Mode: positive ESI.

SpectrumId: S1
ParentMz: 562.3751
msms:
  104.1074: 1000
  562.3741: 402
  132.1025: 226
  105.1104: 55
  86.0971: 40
[M+H]+ of C32H51NO7; a weak lead is LDGCC 22:6, CCC=CCC=CCC=CCC=CCC=CCC=CCCC(=O)OCC(O)COC(OCC[N+](C)(C)C)C(=O)[O-] or something close to it. RT 794 s.
Chance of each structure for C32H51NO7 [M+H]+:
LDGCC 22:6, CCC=CCC=CCC=CCC=CCC=CCC=CCCC(=O)OCC(O)COC(OCC[N+](C)(C)C)C(=O)[O-] 66%
CCC=CCC=CCC=CCC=CCC=CCC=CCCC(=O)OC(CO)COC(OCC[N+](C)(C)C)C(=O)[O-] (in silico) 3%
something else 31%
Peak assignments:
86.0971: C5H12N+
104.1074: C5H14NO+
132.1025: C6H14NO2+
562.3741: C32H52NO7+ (precursor)

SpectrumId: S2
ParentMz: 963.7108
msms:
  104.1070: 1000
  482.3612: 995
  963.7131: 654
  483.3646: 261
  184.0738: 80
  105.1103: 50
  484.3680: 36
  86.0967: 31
Best ion formula, uncertain: C48H105N2O12P2+. RT 798 s.
Peak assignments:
104.1070: C5H14NO+
963.7131: C48H105N2O12P2+ (precursor)

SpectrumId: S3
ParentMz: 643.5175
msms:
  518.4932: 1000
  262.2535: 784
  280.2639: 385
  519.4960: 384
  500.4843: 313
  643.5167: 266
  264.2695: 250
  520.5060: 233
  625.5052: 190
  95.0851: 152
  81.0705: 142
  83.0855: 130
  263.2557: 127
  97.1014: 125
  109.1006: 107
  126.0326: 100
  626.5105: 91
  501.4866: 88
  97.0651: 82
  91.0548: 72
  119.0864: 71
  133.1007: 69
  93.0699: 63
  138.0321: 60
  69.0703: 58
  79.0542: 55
Likely formula C36H71N2O5P ([M+H]+, ion C36H72N2O5P+). RT 823 s.
Chance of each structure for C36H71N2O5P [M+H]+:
CCCCCCCCCC=CCCC=CC(O)C(COP(=O)(O)CCN)NC(=O)CCCCCCCCCCCCCCC 57%
something else 43%
Peak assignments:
69.0703: C5H9+
79.0542: C6H7+
81.0705: C6H9+
83.0855: C6H11+
91.0548: C7H7+
93.0699: C7H9+
95.0851: C7H11+
97.0651: C6H9O+
97.1014: C7H13+
109.1006: C8H13+
119.0864: C9H11+
133.1007: C10H13+
138.0321: C3H9NO3P+
262.2535: C18H32N+
264.2695: C18H34N+
280.2639: C18H34NO+
500.4843: C34H62NO+
518.4932: C34H64NO2+
520.5060: C34H66NO2+
625.5052: C36H70N2O4P+ (loss of H2O)
643.5167: C36H72N2O5P+ (precursor)

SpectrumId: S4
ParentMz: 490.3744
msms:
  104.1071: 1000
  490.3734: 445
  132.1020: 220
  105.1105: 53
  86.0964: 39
Likely LDGCC 16:0, CCCCCCCCCCCCCCCC(=O)OCC(O)COC(OCC[N+](C)(C)C)C(=O)[O-] or a close isomer (C26H51NO7, [M+H]+). RT 842 s.
Chance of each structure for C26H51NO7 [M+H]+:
LDGCC 16:0, CCCCCCCCCCCCCCCC(=O)OCC(O)COC(OCC[N+](C)(C)C)C(=O)[O-] 84%
something else 16%
Peak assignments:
104.1071: C5H14NO+
132.1020: C6H14NO2+
490.3734: C26H52NO7+ (precursor)

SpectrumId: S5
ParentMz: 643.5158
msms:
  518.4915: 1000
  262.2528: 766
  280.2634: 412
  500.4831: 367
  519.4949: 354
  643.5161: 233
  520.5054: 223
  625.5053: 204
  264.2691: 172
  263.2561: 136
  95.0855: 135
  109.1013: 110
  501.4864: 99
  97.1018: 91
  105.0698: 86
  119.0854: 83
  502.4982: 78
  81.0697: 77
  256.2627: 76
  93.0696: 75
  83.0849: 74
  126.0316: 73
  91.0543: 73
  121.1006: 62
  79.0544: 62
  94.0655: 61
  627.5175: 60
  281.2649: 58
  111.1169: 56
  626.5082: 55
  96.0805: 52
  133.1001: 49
[M+H]+ of C36H71N2O5P; a weak lead is CCCCCCCCCC=CCCC=CC(O)C(COP(=O)(O)CCN)NC(=O)CCCCCCCCCCCCCCC or something close to it. RT 854 s.
Chance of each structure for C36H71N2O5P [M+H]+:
CCCCCCCCCC=CCCC=CC(O)C(COP(=O)(O)CCN)NC(=O)CCCCCCCCCCCCCCC 63%
something else 37%
Peak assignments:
79.0544: C6H7+
81.0697: C6H9+
83.0849: C6H11+
91.0543: C7H7+
93.0696: C7H9+
94.0655: C6H8N+
95.0855: C7H11+
96.0805: C6H10N+
97.1018: C7H13+
105.0698: C8H9+
109.1013: C8H13+
111.1169: C8H15+
119.0854: C9H11+
121.1006: C9H13+
126.0316: C2H9NO3P+
133.1001: C10H13+
256.2627: C16H34NO+
262.2528: C18H32N+
264.2691: C18H34N+
280.2634: C18H34NO+
500.4831: C34H62NO+
502.4982: C34H64NO+
518.4915: C34H64NO2+
520.5054: C34H66NO2+
625.5053: C36H70N2O4P+ (loss of H2O)
643.5161: C36H72N2O5P+ (precursor)

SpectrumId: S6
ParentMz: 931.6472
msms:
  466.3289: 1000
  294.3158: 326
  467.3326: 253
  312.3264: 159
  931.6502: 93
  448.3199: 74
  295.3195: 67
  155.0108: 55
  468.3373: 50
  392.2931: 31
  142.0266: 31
Best ion formula, uncertain: C46H97N2O12P2+. RT 874 s.
Peak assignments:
155.0108: C3H8O5P+
294.3158: C20H40N+
312.3264: C20H42NO+
931.6502: C46H97N2O12P2+ (precursor)

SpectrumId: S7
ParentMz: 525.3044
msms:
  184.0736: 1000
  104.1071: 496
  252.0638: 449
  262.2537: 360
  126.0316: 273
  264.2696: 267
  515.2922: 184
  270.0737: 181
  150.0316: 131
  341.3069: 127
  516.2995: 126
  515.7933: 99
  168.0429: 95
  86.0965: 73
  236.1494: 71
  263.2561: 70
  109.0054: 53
Fragments with one fitting formula: 104.1071 C5H14NO+, 86.0965 C5H12N+. Often a marker: 104.1071 (choline); isomers are possible. RT 884 s.

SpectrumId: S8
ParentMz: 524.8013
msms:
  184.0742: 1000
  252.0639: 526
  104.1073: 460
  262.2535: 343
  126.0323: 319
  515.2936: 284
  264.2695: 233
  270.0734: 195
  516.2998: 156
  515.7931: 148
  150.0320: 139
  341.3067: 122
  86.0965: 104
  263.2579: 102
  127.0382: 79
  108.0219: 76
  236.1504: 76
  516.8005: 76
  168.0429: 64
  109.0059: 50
Fragments with one fitting formula: 104.1073 C5H14NO+, 86.0965 C5H12N+. Often a marker: 104.1073 (choline); isomers are possible. RT 885 s.

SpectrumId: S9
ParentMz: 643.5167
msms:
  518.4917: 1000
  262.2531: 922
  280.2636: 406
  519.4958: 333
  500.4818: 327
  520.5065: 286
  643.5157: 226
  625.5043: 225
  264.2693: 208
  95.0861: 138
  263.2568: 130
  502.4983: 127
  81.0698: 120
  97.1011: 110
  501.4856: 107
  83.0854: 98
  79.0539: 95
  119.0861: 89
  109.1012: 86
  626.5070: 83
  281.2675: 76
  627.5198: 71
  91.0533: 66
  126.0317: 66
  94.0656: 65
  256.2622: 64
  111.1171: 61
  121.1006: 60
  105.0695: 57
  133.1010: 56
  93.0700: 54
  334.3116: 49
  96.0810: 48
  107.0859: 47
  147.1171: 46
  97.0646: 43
[M+H]+ of C36H71N2O5P; a weak lead is CCCCCCCCCC=CCCC=CC(O)C(COP(=O)(O)CCN)NC(=O)CCCCCCCCCCCCCCC or something close to it. RT 891 s.
Chance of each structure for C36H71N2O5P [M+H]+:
CCCCCCCCCC=CCCC=CC(O)C(COP(=O)(O)CCN)NC(=O)CCCCCCCCCCCCCCC 64%
something else 36%
Peak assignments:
79.0539: C6H7+
81.0698: C6H9+
83.0854: C6H11+
91.0533: C7H7+
93.0700: C7H9+
94.0656: C6H8N+
95.0861: C7H11+
96.0810: C6H10N+
97.0646: C6H9O+
97.1011: C7H13+
105.0695: C8H9+
107.0859: C8H11+
109.1012: C8H13+
111.1171: C8H15+
119.0861: C9H11+
121.1006: C9H13+
126.0317: C2H9NO3P+
133.1010: C10H13+
147.1171: C11H15+
256.2622: C16H34NO+
262.2531: C18H32N+
264.2693: C18H34N+
280.2636: C18H34NO+
334.3116: C22H40NO+
500.4818: C34H62NO+
502.4983: C34H64NO+
518.4917: C34H64NO2+
520.5065: C34H66NO2+
625.5043: C36H70N2O4P+ (loss of H2O)
643.5157: C36H72N2O5P+ (precursor)

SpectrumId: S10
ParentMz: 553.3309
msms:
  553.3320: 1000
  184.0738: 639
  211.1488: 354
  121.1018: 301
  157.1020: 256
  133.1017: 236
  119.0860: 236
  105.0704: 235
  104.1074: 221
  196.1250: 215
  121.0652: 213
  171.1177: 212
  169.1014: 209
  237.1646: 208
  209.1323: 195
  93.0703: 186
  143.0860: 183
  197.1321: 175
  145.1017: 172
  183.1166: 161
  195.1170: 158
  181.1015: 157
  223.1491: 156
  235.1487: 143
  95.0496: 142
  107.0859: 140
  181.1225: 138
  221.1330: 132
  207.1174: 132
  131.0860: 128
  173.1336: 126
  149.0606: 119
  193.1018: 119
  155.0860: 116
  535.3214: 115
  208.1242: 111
Precursor loses H2O to 535.3214. Fragments with one fitting formula: 169.1014 C13H13+, 155.0860 C12H11+, 145.1017 C11H13+, 143.0860 C11H11+, 133.1017 C10H13+, 131.0860 C10H11+, 121.1018 C9H13+, 121.0652 C8H9O+, 119.0860 C9H11+, 107.0859 C8H11+, 105.0704 C8H9+, 104.1074 C5H14NO+, 95.0496 C6H7O+, 93.0703 C7H9+. Often a marker: 104.1074 (choline); isomers are possible. RT 927 s.

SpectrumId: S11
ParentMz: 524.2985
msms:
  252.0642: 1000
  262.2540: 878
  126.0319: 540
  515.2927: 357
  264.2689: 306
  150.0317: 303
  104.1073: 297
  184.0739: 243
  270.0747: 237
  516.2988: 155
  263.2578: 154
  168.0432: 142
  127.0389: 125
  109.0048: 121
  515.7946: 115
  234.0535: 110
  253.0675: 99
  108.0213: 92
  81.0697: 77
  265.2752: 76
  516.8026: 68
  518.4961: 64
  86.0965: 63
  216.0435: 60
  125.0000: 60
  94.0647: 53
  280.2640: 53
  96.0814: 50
Best ion formula, uncertain: C24H47NO9P+. This spectrum alone may not be enough to confirm it. RT 931 s.
Peak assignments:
81.0697: C6H9+
86.0965: C5H12N+
94.0647: C6H8N+
96.0814: C6H10N+
104.1073: C5H14NO+
109.0048: C2H6O3P+
125.0000: C2H6O4P+
126.0319: C2H9NO3P+
127.0389: C6H7O3+
150.0317: C4H9NO3P+
262.2540: C18H32N+
264.2689: C18H34N+
280.2640: C18H34NO+

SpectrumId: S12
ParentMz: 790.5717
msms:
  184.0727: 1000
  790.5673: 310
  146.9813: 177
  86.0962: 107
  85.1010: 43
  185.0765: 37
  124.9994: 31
Best ion formula, uncertain: C44H82NNaO7P+. Class: Glycerophospholipids. RT 948 s.
Peak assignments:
85.1010: C6H13+
86.0962: C5H12N+
146.9813: C2H5NaO4P+
790.5673: C44H82NNaO7P+ (precursor)

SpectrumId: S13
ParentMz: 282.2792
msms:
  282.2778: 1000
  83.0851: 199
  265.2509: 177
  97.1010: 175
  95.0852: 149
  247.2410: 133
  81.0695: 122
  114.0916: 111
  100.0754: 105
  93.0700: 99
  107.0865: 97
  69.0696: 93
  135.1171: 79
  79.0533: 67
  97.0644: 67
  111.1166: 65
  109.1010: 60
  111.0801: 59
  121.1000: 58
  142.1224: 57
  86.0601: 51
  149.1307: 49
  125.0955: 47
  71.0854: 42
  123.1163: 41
A weak lead: FA 18:1 amide, C18H35NO, [M+H]+. RT 949 s.
Peak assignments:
69.0696: C5H9+
71.0854: C5H11+
79.0533: C6H7+
81.0695: C6H9+
83.0851: C6H11+
86.0601: C4H8NO+
93.0700: C7H9+
95.0852: C7H11+
97.0644: C6H9O+
97.1010: C7H13+
100.0754: C5H10NO+
109.1010: C8H13+
111.0801: C7H11O+
111.1166: C8H15+
114.0916: C6H12NO+
123.1163: C9H15+
125.0955: C8H13O+
135.1171: C10H15+
142.1224: C8H16NO+
247.2410: C18H31+ (loss of H2O + NH3)
265.2509: C18H33O+ (loss of NH3)
282.2778: C18H36NO+ (precursor)

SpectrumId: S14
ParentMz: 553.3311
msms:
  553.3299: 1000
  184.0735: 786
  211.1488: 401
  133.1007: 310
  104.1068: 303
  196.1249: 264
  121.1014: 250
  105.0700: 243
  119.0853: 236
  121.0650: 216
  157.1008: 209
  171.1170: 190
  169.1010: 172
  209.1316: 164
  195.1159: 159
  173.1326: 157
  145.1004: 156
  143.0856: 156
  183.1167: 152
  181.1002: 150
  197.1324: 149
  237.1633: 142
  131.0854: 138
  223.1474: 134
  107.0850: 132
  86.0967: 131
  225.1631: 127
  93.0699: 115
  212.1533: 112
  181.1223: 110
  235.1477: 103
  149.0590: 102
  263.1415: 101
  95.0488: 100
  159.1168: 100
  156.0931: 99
Fragments with one fitting formula: 173.1326 C13H17+, 171.1170 C13H15+, 169.1010 C13H13+, 159.1168 C12H15+, 157.1008 C12H13+, 145.1004 C11H13+, 143.0856 C11H11+, 133.1007 C10H13+, 131.0854 C10H11+, 121.1014 C9H13+, 121.0650 C8H9O+, 119.0853 C9H11+, 107.0850 C8H11+, 105.0700 C8H9+, 104.1068 C5H14NO+, 93.0699 C7H9+, 86.0967 C5H12N+. Often a marker: 104.1068 (choline); isomers are possible. RT 957 s.

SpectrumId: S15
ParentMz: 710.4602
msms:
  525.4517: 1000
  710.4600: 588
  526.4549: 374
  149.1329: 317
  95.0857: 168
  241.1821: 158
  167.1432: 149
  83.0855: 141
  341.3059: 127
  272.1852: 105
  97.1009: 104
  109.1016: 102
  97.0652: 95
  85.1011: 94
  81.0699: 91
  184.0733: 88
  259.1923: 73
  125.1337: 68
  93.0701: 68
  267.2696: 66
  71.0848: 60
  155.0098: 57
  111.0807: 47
A weak lead: PS 29:0;O, C35H68NO11P, [M+H]+. RT 964 s.
Peak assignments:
71.0848: C5H11+
81.0699: C6H9+
83.0855: C6H11+
85.1011: C6H13+
93.0701: C7H9+
95.0857: C7H11+
97.0652: C6H9O+
97.1009: C7H13+
109.1016: C8H13+
111.0807: C7H11O+
149.1329: C11H17+
155.0098: C3H8O5P+
167.1432: C11H19O+
241.1821: C17H23N+•
267.2696: C18H35O+
272.1852: C14H26NO4+
341.3059: C21H41O3+
525.4517: C32H61O5+
710.4600: C35H69NO11P+ (precursor)

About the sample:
Sample origin: Orbicella faveolata
Acquired on: impact II
Preparation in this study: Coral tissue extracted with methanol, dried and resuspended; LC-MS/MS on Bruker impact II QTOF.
Sample: health: healthy (SCTLD absent); time: Winter; material: coral tissue extract; setting: ECA; treatment: amoxicillin
Title: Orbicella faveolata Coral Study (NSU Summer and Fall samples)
